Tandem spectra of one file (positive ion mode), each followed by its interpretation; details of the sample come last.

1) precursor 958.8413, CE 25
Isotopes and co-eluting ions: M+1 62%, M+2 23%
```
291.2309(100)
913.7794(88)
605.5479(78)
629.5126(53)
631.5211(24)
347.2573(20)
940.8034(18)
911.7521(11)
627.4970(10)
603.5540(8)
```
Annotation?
Best ion formula, uncertain: C60H112NO7+. Retention 27.8 min.
Peak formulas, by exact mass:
  291.2309 C19H31O2+
  347.2573 C22H35O3+
  603.5540 C36H75O6+
  605.5479 C39H73O4+
  629.5126 C40H69O5+
  913.7794 C58H105O7+ loss of C2H7N
  940.8034 C60H108O7+•

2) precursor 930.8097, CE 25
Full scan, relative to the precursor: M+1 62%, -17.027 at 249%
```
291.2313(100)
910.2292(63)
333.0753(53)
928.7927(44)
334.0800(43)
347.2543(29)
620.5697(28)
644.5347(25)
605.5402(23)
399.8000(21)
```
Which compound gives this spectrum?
Best ion formula, uncertain: C58H108NO7+. Another ion of the same compound would help confirm this. Retention 27.8 min.

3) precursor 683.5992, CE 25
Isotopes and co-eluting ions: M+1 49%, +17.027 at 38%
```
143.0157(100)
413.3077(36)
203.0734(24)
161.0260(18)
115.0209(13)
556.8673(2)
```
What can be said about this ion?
[M+H]+ of C42H82O4S; a weak lead is octadecyl 3-(3-octadecoxy-3-oxopropyl)sulfanylpropanoate, CCCCCCCCCCCCCCCCCCOC(=O)CCSCCC(=O)OCCCCCCCCCCCCCCCCCC or something close to it. (p = 0.60). Retention 27.8 min.
Candidates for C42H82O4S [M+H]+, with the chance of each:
  octadecyl 3-(3-octadecoxy-3-oxopropyl)sulfanylpropanoate, CCCCCCCCCCCCCCCCCCOC(=O)CCSCCC(=O)OCCCCCCCCCCCCCCCCCC, p=0.60
  something else, p=0.40
Peak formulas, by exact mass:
  115.0209 C5H7OS+
  143.0157 C6H7O2S+
  161.0260 C6H9O3S+
  203.0734 C9H15O3S+

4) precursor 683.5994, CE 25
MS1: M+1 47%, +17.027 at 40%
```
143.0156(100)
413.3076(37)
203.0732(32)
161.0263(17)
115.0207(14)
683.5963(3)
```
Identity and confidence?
[M+H]+ of C42H82O4S; a weak lead is octadecyl 3-(3-octadecoxy-3-oxopropyl)sulfanylpropanoate, CCCCCCCCCCCCCCCCCCOC(=O)CCSCCC(=O)OCCCCCCCCCCCCCCCCCC or something close to it. (p = 0.60). Retention 27.9 min.
Candidates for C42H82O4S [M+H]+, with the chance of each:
  octadecyl 3-(3-octadecoxy-3-oxopropyl)sulfanylpropanoate, CCCCCCCCCCCCCCCCCCOC(=O)CCSCCC(=O)OCCCCCCCCCCCCCCCCCC, p=0.60
  something else, p=0.40
Peak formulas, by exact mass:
  115.0207 C5H7OS+
  143.0156 C6H7O2S+
  161.0263 C6H9O3S+
  203.0732 C9H15O3S+
  413.3076 C24H45O3S+
  683.5963 precursor

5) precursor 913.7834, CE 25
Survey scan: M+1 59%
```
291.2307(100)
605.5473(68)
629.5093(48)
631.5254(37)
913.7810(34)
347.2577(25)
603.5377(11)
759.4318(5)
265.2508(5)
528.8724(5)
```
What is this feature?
Ion C58H105O7+, likely [M+H]+ of C58H104O7; structure open. (p = 0.72). Retention 28.0 min.
Candidates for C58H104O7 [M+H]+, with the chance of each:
  CCCCCCCCC=CCCCCCCCC(=O)OC(COC(=O)CCCCCCCCCCCCCCCCC)COC(=O)CCCCCCCCc1oc(CCCCC)cc1C (in silico), p=0.15
  something else, p=0.85
Peak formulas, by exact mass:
  265.2508 C18H33O+
  291.2307 C19H31O2+
  605.5473 C39H73O4+
  629.5093 C40H69O5+
  631.5254 C40H71O5+
  913.7810 precursor

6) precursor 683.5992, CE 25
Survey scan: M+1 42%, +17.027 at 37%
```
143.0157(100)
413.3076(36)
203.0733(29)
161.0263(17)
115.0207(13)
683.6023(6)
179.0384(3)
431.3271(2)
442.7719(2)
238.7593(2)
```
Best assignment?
[M+H]+ of C42H82O4S; a weak lead is octadecyl 3-(3-octadecoxy-3-oxopropyl)sulfanylpropanoate, CCCCCCCCCCCCCCCCCCOC(=O)CCSCCC(=O)OCCCCCCCCCCCCCCCCCC or something close to it. (p = 0.60). Retention 28.2 min.
Candidates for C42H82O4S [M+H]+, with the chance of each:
  octadecyl 3-(3-octadecoxy-3-oxopropyl)sulfanylpropanoate, CCCCCCCCCCCCCCCCCCOC(=O)CCSCCC(=O)OCCCCCCCCCCCCCCCCCC, p=0.60
  something else, p=0.40
Peak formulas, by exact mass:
  115.0207 C5H7OS+
  143.0157 C6H7O2S+
  161.0263 C6H9O3S+
  203.0733 C9H15O3S+
  683.6023 precursor

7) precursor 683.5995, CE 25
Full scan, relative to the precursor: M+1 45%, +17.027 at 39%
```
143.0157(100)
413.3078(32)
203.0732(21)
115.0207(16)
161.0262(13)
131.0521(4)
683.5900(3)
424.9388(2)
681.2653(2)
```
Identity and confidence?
[M+H]+ of C42H82O4S; a weak lead is octadecyl 3-(3-octadecoxy-3-oxopropyl)sulfanylpropanoate, CCCCCCCCCCCCCCCCCCOC(=O)CCSCCC(=O)OCCCCCCCCCCCCCCCCCC or something close to it. (p = 0.60). Retention 28.3 min.
Candidates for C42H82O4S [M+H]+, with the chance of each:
  octadecyl 3-(3-octadecoxy-3-oxopropyl)sulfanylpropanoate, CCCCCCCCCCCCCCCCCCOC(=O)CCSCCC(=O)OCCCCCCCCCCCCCCCCCC, p=0.60
  something else, p=0.40
Peak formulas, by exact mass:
  115.0207 C5H7OS+
  131.0521 C6H11OS+
  143.0157 C6H7O2S+
  161.0262 C6H9O3S+
  203.0732 C9H15O3S+
  683.5900 precursor

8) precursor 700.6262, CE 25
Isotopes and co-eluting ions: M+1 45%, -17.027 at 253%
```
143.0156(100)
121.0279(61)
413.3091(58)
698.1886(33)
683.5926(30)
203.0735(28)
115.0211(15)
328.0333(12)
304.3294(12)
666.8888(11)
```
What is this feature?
Best ion formula, uncertain: C42H86NO4S+. Another ion of the same compound would help confirm this. (p = 0.77). Retention 28.3 min.
Peak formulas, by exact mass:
  115.0211 C5H7OS+
  121.0279 C7H5O2+
  143.0156 C6H7O2S+
  203.0735 C9H15O3S+

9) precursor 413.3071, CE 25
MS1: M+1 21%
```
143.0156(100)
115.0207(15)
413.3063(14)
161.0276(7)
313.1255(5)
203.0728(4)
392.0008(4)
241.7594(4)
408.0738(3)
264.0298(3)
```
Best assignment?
Best ion formula, uncertain: C24H45O3S+. May be an in-source fragment. (p = 0.76). Retention 28.4 min.
Peak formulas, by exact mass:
  115.0207 C5H7OS+
  143.0156 C6H7O2S+
  203.0728 C9H15O3S+
  413.3063 precursor

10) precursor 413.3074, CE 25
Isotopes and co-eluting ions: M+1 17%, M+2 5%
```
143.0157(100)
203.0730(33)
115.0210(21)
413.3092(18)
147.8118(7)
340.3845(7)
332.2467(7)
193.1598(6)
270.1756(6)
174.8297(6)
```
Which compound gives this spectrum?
Best ion formula, uncertain: C24H45O3S+. May be an in-source fragment. (p = 0.73). Retention 28.4 min.
Peak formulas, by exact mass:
  115.0210 C5H7OS+
  143.0157 C6H7O2S+
  203.0730 C9H15O3S+
  413.3092 precursor

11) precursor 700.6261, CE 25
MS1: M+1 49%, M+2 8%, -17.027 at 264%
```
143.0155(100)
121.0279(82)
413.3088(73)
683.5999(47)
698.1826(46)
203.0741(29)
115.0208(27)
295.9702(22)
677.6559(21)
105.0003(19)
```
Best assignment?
Best ion formula, uncertain: C42H86NO4S+. Another ion of the same compound would help confirm this. Retention 28.4 min.

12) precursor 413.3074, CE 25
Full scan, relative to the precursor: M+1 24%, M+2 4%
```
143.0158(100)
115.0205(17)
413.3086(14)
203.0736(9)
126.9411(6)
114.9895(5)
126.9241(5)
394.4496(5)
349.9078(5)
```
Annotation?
Best ion formula, uncertain: C24H45O3S+. May be an in-source fragment. (p = 0.76). Retention 28.5 min.
Peak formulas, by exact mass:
  115.0205 C5H7OS+
  143.0158 C6H7O2S+
  203.0736 C9H15O3S+
  413.3086 precursor

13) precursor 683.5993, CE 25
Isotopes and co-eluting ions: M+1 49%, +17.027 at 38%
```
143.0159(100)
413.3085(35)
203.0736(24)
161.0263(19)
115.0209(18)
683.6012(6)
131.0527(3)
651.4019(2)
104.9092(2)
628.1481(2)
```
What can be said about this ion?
[M+H]+ of C42H82O4S; a weak lead is octadecyl 3-(3-octadecoxy-3-oxopropyl)sulfanylpropanoate, CCCCCCCCCCCCCCCCCCOC(=O)CCSCCC(=O)OCCCCCCCCCCCCCCCCCC or something close to it. (p = 0.60). Retention 28.6 min.
Candidates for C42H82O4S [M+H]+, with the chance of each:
  octadecyl 3-(3-octadecoxy-3-oxopropyl)sulfanylpropanoate, CCCCCCCCCCCCCCCCCCOC(=O)CCSCCC(=O)OCCCCCCCCCCCCCCCCCC, p=0.60
  something else, p=0.40
Peak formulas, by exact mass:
  115.0209 C5H7OS+
  143.0159 C6H7O2S+
  161.0263 C6H9O3S+
  203.0736 C9H15O3S+
  683.6012 precursor

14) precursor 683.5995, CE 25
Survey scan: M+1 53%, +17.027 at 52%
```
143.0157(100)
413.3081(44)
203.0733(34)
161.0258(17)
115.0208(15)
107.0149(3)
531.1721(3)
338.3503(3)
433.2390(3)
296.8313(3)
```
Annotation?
[M+H]+ of C42H82O4S; a weak lead is octadecyl 3-(3-octadecoxy-3-oxopropyl)sulfanylpropanoate, CCCCCCCCCCCCCCCCCCOC(=O)CCSCCC(=O)OCCCCCCCCCCCCCCCCCC or something close to it. (p = 0.60). Retention 28.6 min.
Candidates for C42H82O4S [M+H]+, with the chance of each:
  octadecyl 3-(3-octadecoxy-3-oxopropyl)sulfanylpropanoate, CCCCCCCCCCCCCCCCCCOC(=O)CCSCCC(=O)OCCCCCCCCCCCCCCCCCC, p=0.60
  something else, p=0.40
Peak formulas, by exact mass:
  115.0208 C5H7OS+
  143.0157 C6H7O2S+
  161.0258 C6H9O3S+
  203.0733 C9H15O3S+

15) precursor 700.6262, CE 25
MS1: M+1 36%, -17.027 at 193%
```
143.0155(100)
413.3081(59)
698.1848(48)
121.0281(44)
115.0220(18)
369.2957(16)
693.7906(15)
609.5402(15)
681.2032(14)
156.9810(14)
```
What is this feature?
Best ion formula, uncertain: C42H86NO4S+. Another ion of the same compound would help confirm this. Much of the strong signal is not assigned to this ion. Retention 28.6 min.

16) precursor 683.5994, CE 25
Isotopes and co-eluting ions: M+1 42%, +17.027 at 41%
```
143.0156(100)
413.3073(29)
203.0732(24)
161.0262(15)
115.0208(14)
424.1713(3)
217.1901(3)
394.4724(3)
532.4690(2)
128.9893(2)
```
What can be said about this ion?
[M+H]+ of C42H82O4S; a weak lead is octadecyl 3-(3-octadecoxy-3-oxopropyl)sulfanylpropanoate, CCCCCCCCCCCCCCCCCCOC(=O)CCSCCC(=O)OCCCCCCCCCCCCCCCCCC or something close to it. (p = 0.60). Retention 28.7 min.
Candidates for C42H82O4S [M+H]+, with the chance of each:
  octadecyl 3-(3-octadecoxy-3-oxopropyl)sulfanylpropanoate, CCCCCCCCCCCCCCCCCCOC(=O)CCSCCC(=O)OCCCCCCCCCCCCCCCCCC, p=0.60
  something else, p=0.40
Peak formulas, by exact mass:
  115.0208 C5H7OS+
  143.0156 C6H7O2S+
  161.0262 C6H9O3S+
  203.0732 C9H15O3S+
  413.3073 C24H45O3S+

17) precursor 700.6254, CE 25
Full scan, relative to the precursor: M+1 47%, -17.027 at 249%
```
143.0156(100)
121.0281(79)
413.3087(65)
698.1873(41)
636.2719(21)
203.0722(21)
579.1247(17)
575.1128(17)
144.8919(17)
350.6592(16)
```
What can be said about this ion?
Best ion formula, uncertain: C42H86NO4S+. Another ion of the same compound would help confirm this. Retention 28.8 min.

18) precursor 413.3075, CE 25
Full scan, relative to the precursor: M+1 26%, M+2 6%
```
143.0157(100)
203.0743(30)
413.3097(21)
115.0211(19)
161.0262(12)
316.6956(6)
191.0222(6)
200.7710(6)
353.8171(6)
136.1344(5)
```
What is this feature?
Best ion formula, uncertain: C24H45O3S+. May be an in-source fragment. (p = 0.74). Retention 28.8 min.
Peak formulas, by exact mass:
  115.0211 C5H7OS+
  143.0157 C6H7O2S+
  161.0262 C6H9O3S+
  413.3097 precursor

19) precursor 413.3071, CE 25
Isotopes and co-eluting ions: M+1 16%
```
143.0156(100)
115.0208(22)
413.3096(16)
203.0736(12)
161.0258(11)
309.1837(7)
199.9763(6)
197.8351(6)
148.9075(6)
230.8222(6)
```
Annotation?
Best ion formula, uncertain: C24H45O3S+. May be an in-source fragment. (p = 0.69). Retention 28.9 min.
Peak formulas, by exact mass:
  115.0208 C5H7OS+
  143.0156 C6H7O2S+
  161.0258 C6H9O3S+
  203.0736 C9H15O3S+
  413.3096 precursor

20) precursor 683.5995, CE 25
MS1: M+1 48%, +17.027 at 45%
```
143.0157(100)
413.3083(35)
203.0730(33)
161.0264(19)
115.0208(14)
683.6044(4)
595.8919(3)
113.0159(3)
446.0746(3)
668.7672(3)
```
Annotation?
[M+H]+ of C42H82O4S; a weak lead is octadecyl 3-(3-octadecoxy-3-oxopropyl)sulfanylpropanoate, CCCCCCCCCCCCCCCCCCOC(=O)CCSCCC(=O)OCCCCCCCCCCCCCCCCCC or something close to it. (p = 0.59). Retention 28.9 min.
Candidates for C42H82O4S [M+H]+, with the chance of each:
  octadecyl 3-(3-octadecoxy-3-oxopropyl)sulfanylpropanoate, CCCCCCCCCCCCCCCCCCOC(=O)CCSCCC(=O)OCCCCCCCCCCCCCCCCCC, p=0.59
  something else, p=0.41
Peak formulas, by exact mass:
  115.0208 C5H7OS+
  143.0157 C6H7O2S+
  161.0264 C6H9O3S+
  203.0730 C9H15O3S+
  683.6044 precursor

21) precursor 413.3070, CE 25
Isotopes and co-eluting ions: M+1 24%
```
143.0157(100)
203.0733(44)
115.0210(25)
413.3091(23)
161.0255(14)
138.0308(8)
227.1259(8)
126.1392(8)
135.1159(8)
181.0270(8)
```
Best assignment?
Best ion formula, uncertain: C24H45O3S+. May be an in-source fragment. (p = 0.75). Retention 28.9 min.
Peak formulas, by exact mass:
  115.0210 C5H7OS+
  135.1159 C10H15+
  143.0157 C6H7O2S+
  161.0255 C6H9O3S+
  203.0733 C9H15O3S+
  413.3091 precursor

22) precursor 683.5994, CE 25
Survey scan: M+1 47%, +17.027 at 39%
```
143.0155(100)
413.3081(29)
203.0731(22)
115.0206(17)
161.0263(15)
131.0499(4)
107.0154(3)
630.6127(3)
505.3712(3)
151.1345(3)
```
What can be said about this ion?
[M+H]+ of C42H82O4S; a weak lead is octadecyl 3-(3-octadecoxy-3-oxopropyl)sulfanylpropanoate, CCCCCCCCCCCCCCCCCCOC(=O)CCSCCC(=O)OCCCCCCCCCCCCCCCCCC or something close to it. (p = 0.59). Retention 29.0 min.
Candidates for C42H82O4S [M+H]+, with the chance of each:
  octadecyl 3-(3-octadecoxy-3-oxopropyl)sulfanylpropanoate, CCCCCCCCCCCCCCCCCCOC(=O)CCSCCC(=O)OCCCCCCCCCCCCCCCCCC, p=0.59
  something else, p=0.41
Peak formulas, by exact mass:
  115.0206 C5H7OS+
  143.0155 C6H7O2S+
  161.0263 C6H9O3S+
  203.0731 C9H15O3S+

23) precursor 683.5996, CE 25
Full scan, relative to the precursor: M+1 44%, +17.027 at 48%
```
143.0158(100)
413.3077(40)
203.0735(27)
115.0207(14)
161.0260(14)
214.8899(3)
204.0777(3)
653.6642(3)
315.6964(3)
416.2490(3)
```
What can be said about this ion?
[M+H]+ of C42H82O4S; a weak lead is octadecyl 3-(3-octadecoxy-3-oxopropyl)sulfanylpropanoate, CCCCCCCCCCCCCCCCCCOC(=O)CCSCCC(=O)OCCCCCCCCCCCCCCCCCC or something close to it. (p = 0.59). Retention 29.0 min.
Candidates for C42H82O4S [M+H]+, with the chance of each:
  octadecyl 3-(3-octadecoxy-3-oxopropyl)sulfanylpropanoate, CCCCCCCCCCCCCCCCCCOC(=O)CCSCCC(=O)OCCCCCCCCCCCCCCCCCC, p=0.59
  something else, p=0.41
Peak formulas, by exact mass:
  115.0207 C5H7OS+
  143.0158 C6H7O2S+
  161.0260 C6H9O3S+
  203.0735 C9H15O3S+

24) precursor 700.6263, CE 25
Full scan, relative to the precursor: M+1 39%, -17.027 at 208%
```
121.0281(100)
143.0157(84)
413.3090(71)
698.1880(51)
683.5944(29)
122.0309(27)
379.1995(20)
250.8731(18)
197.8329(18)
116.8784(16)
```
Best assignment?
Best ion formula, uncertain: C42H86NO4S+. Another ion of the same compound would help confirm this. Retention 29.1 min.

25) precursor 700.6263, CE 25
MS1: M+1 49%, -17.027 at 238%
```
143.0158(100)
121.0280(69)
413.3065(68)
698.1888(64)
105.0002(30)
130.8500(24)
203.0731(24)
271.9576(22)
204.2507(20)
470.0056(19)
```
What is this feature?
Best ion formula, uncertain: C42H86NO4S+. Another ion of the same compound would help confirm this. Retention 29.2 min.

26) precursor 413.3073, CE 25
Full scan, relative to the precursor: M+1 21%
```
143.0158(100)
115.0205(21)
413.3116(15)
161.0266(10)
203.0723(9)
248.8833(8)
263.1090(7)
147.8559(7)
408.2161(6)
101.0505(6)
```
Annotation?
Best ion formula, uncertain: C24H45O3S+. May be an in-source fragment. (p = 0.75). Retention 29.2 min.
Peak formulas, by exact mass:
  115.0205 C5H7OS+
  143.0158 C6H7O2S+
  161.0266 C6H9O3S+
  203.0723 C9H15O3S+

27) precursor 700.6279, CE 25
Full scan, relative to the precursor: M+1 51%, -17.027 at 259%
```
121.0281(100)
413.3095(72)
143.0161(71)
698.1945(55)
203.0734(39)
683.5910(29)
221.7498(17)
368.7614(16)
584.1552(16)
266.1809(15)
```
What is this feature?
Best ion formula, uncertain: C42H86NO4S+. Another ion of the same compound would help confirm this. Retention 29.3 min.

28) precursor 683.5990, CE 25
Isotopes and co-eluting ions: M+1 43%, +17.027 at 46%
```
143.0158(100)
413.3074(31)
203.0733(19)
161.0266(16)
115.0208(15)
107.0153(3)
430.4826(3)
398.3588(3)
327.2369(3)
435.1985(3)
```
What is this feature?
[M+H]+ of C42H82O4S; a weak lead is octadecyl 3-(3-octadecoxy-3-oxopropyl)sulfanylpropanoate, CCCCCCCCCCCCCCCCCCOC(=O)CCSCCC(=O)OCCCCCCCCCCCCCCCCCC or something close to it. (p = 0.59). Retention 29.3 min.
Candidates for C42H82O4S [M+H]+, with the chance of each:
  octadecyl 3-(3-octadecoxy-3-oxopropyl)sulfanylpropanoate, CCCCCCCCCCCCCCCCCCOC(=O)CCSCCC(=O)OCCCCCCCCCCCCCCCCCC, p=0.59
  something else, p=0.41
Peak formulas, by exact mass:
  115.0208 C5H7OS+
  143.0158 C6H7O2S+
  161.0266 C6H9O3S+
  203.0733 C9H15O3S+
  413.3074 C24H45O3S+

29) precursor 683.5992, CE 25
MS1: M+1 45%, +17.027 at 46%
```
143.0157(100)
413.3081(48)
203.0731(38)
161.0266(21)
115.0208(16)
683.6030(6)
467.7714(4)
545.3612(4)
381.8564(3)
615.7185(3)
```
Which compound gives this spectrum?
[M+H]+ of C42H82O4S; a weak lead is octadecyl 3-(3-octadecoxy-3-oxopropyl)sulfanylpropanoate, CCCCCCCCCCCCCCCCCCOC(=O)CCSCCC(=O)OCCCCCCCCCCCCCCCCCC or something close to it. (p = 0.60). Retention 29.4 min.
Candidates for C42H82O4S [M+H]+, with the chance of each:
  octadecyl 3-(3-octadecoxy-3-oxopropyl)sulfanylpropanoate, CCCCCCCCCCCCCCCCCCOC(=O)CCSCCC(=O)OCCCCCCCCCCCCCCCCCC, p=0.60
  something else, p=0.40
Peak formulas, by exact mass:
  115.0208 C5H7OS+
  143.0157 C6H7O2S+
  161.0266 C6H9O3S+
  203.0731 C9H15O3S+
  683.6030 precursor

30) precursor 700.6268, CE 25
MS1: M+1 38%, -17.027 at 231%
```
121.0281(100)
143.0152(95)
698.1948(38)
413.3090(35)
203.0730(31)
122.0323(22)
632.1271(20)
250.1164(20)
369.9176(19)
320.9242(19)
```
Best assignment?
Best ion formula, uncertain: C42H86NO4S+. Another ion of the same compound would help confirm this. Retention 29.5 min.

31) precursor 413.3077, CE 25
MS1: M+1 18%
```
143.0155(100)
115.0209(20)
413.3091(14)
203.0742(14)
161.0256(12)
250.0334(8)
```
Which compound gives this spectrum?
Best ion formula, uncertain: C24H45O3S+. May be an in-source fragment. (p = 0.75). Retention 29.5 min.
Peak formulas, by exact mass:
  115.0209 C5H7OS+
  143.0155 C6H7O2S+
  161.0256 C6H9O3S+
  413.3091 precursor

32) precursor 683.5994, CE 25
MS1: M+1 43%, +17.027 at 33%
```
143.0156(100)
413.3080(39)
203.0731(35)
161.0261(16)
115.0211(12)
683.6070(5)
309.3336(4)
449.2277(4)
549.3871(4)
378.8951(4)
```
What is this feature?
[M+H]+ of C42H82O4S; a weak lead is octadecyl 3-(3-octadecoxy-3-oxopropyl)sulfanylpropanoate, CCCCCCCCCCCCCCCCCCOC(=O)CCSCCC(=O)OCCCCCCCCCCCCCCCCCC or something close to it. (p = 0.59). Retention 29.7 min.
Candidates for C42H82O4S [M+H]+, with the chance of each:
  octadecyl 3-(3-octadecoxy-3-oxopropyl)sulfanylpropanoate, CCCCCCCCCCCCCCCCCCOC(=O)CCSCCC(=O)OCCCCCCCCCCCCCCCCCC, p=0.59
  something else, p=0.41
Peak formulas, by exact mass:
  115.0211 C5H7OS+
  143.0156 C6H7O2S+
  161.0261 C6H9O3S+
  203.0731 C9H15O3S+

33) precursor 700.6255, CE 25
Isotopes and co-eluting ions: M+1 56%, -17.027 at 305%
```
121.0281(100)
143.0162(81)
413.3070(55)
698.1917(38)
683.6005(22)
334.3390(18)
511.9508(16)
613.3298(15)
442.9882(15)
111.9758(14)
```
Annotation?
Best ion formula, uncertain: C42H86NO4S+. Another ion of the same compound would help confirm this. Retention 29.7 min.

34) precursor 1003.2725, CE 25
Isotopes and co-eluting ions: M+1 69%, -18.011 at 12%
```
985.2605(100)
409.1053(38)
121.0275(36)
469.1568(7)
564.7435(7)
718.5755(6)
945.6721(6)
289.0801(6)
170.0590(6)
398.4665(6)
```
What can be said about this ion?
Neutral losses: H2O to 985.2605. Formula: undetermined. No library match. Retention 29.8 min.

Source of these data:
Species: Hevea pauciflora
MS platform: Thermo LTQ XL
Study design: Latex lipidomes of six Hevea species and varieties were compared to find lipid differences that may underlie latex properties. H. brasiliensis was compared with related Hevea species, using three biological replicates per sample.
Material: latex
Method: positive mode, reversed phase C18
Sample: chromatography: Reversed phase; CERI L-column3 C18 Metal-Free column (100 x 2mm, 2µm); sample source: Latex; species: H. pauciflora
Project: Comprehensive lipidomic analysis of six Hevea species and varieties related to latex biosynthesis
